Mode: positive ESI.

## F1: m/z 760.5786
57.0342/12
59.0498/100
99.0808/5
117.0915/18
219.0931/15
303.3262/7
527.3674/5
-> By mass alone: 117.0915 C6H13O2+, 99.0808 C6H11O+, 59.0498 C3H7O+. No confident formula. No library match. Eluted at 4.7 min.

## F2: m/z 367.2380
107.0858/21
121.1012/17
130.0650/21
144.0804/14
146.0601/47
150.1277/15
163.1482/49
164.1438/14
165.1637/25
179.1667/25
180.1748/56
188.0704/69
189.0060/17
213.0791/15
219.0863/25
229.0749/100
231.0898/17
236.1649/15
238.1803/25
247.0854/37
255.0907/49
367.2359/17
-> Assigned ions: 188.0704 C11H10NO2+, 180.1748 C12H22N+, 163.1482 C12H19+, 146.0601 C9H8NO+. Ion formula probably C23H31N2O2+. Eluted at 4.8 min.
Structure candidates for C23H30N2O2 [M+H]+, most likely first: 2-acetamido-N-[2-(1-adamantyl)ethyl]-3-phenylprop-2-enamide, CC(=O)NC(=Cc1ccccc1)C(=O)NCCC12CC3CC(CC(C3)C1)C2: 14%; none of these: 86%

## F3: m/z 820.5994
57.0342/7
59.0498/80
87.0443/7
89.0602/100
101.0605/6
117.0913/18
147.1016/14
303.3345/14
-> Ion formula probably C40H86NO15+. Eluted at 4.6 min.
Structure candidates for C40H82O15 [M+NH4]+, most likely first: COCC(O)COC(C)COC(C)COC(C)COC(C)COC(C)COC(C)COC(C)COC(C)COC(C)COC(C)COC(C)COC(C)CO: 10%; CCCCCCCCCCCCOCCOCCOCCOCCOCCOCCOCCOCCOCCOCCOCCOCCOCCOCCO: 4%; CCCCCCOCCOCCOCCOCCOCCOCCOCCOCCOCCOCCOCCOCCOCCOCCOCCCCCC: 3%; none of these: 83%

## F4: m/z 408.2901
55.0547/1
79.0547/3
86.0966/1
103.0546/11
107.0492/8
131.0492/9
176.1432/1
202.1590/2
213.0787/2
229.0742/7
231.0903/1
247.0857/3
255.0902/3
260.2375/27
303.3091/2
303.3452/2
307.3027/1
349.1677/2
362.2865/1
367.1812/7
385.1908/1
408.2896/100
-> The ion is C27H38NO2+. This scan alone may not settle the call. Eluted at 4.8 min.

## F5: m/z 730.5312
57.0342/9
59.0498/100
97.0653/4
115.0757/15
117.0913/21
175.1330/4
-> Fragments: 117.0913 C6H13O2+, 59.0498 C3H7O+. Ion formula probably C36H76NO13+. Eluted at 4.8 min.
Structure candidates for C36H72O13 [M+NH4]+, most likely first: CC(O)COC(C)COC(C)COC(C)COC(C)COC(C)COC(C)COC(C)COC(C)COC(C)COC(C)COCC1CO1 (in silico): 12%; none of these: 88%

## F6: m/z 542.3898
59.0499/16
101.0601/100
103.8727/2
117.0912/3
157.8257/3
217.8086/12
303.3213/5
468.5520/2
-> Peaks explained: 101.0601 C5H9O2+, 59.0499 C3H7O+. Ion C26H56NO10+, likely [M+NH4]+ of C26H52O10; structure open. Eluted at 4.4 min.
Structure candidates for C26H52O10 [M+NH4]+, most likely first: CC(=O)OCC(C)OCC(C)OCC(C)OCC(C)OCC(C)OCC(C)OCC(C)OCC(C)O (in silico): 15%; CC(=O)OCCCOCCCOCCCOCCCOCCCOCCCOCCCOCCCO: 9%; CC(=O)OC(C)COC(C)COC(C)COC(C)COC(C)COC(C)COC(C)COC(C)CO (in silico): 3%; none of these: 73%

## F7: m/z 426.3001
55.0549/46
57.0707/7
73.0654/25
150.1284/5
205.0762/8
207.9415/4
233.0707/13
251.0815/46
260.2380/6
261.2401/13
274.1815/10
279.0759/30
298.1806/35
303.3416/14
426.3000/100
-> Ion formula probably C27H40NO3+. This ion alone may not settle the call. Eluted at 4.7 min.

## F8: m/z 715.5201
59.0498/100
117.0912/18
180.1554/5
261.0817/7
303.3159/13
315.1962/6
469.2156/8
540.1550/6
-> Peaks explained: 315.1962 C20H27O3+, 261.0817 C7H17O10+, 117.0912 C6H13O2+, 59.0498 C3H7O+. Tentatively PPG (12), CC(O)COC(C)COC(C)COC(C)COC(C)COC(C)COC(C)COC(C)COC(C)COC(C)COC(C)COC(C)CO (C36H74O13, [M+H]+). Likely class: Organooxygen compounds. Eluted at 4.6 min.
Structure candidates for C36H74O13 [M+H]+, most likely first: PPG (12), CC(O)COC(C)COC(C)COC(C)COC(C)COC(C)COC(C)COC(C)COC(C)COC(C)COC(C)COC(C)CO: 59%; none of these: 41%

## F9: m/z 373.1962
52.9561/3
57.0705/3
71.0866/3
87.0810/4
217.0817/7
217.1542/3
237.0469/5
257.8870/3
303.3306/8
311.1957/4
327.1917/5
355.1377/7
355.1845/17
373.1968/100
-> Neutral losses: CH2O2 to 327.1917. By mass alone: 87.0810 C5H11O+, 57.0705 C4H9+. No confident formula. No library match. Eluted at 4.8 min.

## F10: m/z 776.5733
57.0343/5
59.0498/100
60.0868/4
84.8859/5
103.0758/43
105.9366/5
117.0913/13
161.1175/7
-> By mass alone: 161.1175 C8H17O3+, 117.0913 C6H13O2+, 103.0758 C5H11O2+. No confident formula. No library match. Eluted at 4.6 min.

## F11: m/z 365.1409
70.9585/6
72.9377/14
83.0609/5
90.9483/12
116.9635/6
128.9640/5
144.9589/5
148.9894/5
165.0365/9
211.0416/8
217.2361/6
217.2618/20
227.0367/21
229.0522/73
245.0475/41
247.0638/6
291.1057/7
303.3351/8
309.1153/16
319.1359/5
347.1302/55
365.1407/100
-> Probably not a sample metabolite as such: iron adduct ion, FeC18H29O4+. Eluted at 4.7 min.

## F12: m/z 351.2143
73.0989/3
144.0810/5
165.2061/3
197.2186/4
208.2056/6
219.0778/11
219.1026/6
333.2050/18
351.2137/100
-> Neutral losses: H2O to 333.2050. By mass alone: 144.0810 C10H10N+. No confident formula. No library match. Eluted at 4.6 min.

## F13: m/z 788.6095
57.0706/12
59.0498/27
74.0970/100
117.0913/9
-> By mass alone: 117.0913 C6H13O2+, 74.0970 C4H12N+. No confident formula. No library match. Eluted at 4.7 min.

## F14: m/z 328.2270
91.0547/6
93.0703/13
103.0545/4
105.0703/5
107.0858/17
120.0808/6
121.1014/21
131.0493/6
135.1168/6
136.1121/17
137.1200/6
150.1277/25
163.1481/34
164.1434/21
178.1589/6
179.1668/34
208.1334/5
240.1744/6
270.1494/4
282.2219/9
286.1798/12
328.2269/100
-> Neutral losses: C3H6 to 286.1798, CH2O2 to 282.2219. Ion C21H30NO2+, likely [M+H]+ of C21H29NO2; structure open. Eluted at 4.6 min.

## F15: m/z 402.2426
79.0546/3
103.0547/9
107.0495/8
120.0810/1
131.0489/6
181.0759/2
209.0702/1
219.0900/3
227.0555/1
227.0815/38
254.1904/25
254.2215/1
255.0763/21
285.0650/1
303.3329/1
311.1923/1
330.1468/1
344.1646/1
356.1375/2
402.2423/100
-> By mass alone: 107.0495 C7H7O+, 103.0547 C8H7+, 79.0546 C6H7+. No confident formula. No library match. Eluted at 4.5 min.

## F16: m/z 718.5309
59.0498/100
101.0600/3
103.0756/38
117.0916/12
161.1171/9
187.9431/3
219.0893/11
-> Ion C35H76NO13+, likely [M+NH4]+ of C35H72O13; structure open. Eluted at 4.4 min.

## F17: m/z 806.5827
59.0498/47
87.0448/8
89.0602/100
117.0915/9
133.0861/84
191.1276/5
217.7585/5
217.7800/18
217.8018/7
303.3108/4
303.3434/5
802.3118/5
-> By mass alone: 133.0861 C6H13O3+, 117.0915 C6H13O2+, 89.0602 C4H9O2+. Often a marker: 133.0861 (polyethylene glycol unit), 89.0602 (polyethylene glycol unit); isomers are possible. No confident formula. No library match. Eluted at 4.4 min.

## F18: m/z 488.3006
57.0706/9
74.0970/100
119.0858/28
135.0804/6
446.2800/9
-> By mass alone: 135.0804 C9H11O+, 119.0858 C9H11+, 74.0970 C4H12N+. No confident formula. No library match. Eluted at 4.6 min.

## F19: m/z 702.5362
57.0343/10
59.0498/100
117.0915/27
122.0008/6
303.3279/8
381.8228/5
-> Ion formula probably C35H76NO12+. Eluted at 4.5 min.

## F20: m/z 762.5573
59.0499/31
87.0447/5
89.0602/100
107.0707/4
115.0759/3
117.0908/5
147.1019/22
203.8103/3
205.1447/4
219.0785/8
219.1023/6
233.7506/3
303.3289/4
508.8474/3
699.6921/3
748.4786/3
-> Ion formula probably C37H80NO14+. Eluted at 4.4 min.
Structure candidates for C37H76O14 [M+NH4]+, most likely first: CC(CO)OCC(C)OCC(C)OCC(C)OCC(C)OCC(C)OCC(C)OCC(C)OCC(C)OCC(C)OCC(C)OCCOCCO (in silico): 6%; COCC(O)COC(C)COC(C)COC(C)COC(C)COC(C)COC(C)COC(C)COC(C)COC(C)COC(C)COC(C)CO: 6%; none of these: 88%

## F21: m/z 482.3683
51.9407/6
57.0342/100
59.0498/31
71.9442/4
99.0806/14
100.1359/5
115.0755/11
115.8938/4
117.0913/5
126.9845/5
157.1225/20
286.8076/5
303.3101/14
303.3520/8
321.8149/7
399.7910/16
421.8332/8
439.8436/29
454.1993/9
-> Ion C24H52NO8+, likely [M+NH4]+ of C24H48O8; structure open. This scan alone may not settle the call. Eluted at 4.4 min.
Structure candidates for C24H48O8 [M+NH4]+, most likely first: C=CCOCC(C)OCC(C)OCC(C)OCC(C)OCC(C)OCC(C)OCC(C)O (in silico): 18%; none of these: 82%

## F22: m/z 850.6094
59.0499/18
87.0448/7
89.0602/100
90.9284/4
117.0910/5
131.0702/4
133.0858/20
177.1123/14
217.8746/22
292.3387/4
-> Ion formula probably C41H88NO16+. Eluted at 4.4 min.
Structure candidates for C41H84O16 [M+NH4]+, most likely first: CCCCCCCCCCCOCCOCCOCCOCCOCCOCCOCCOCCOCCOCCOCCOCCOCCOCCOCCO: 42%; none of these: 58%

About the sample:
Organism or sample type: Staphylococcus
Acquired on: Q Exactive HF
Preparation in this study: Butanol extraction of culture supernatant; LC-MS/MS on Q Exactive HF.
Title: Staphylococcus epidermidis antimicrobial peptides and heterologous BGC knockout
Keywords: Antimicrobial Peptides, Non-targeted Metabolomics
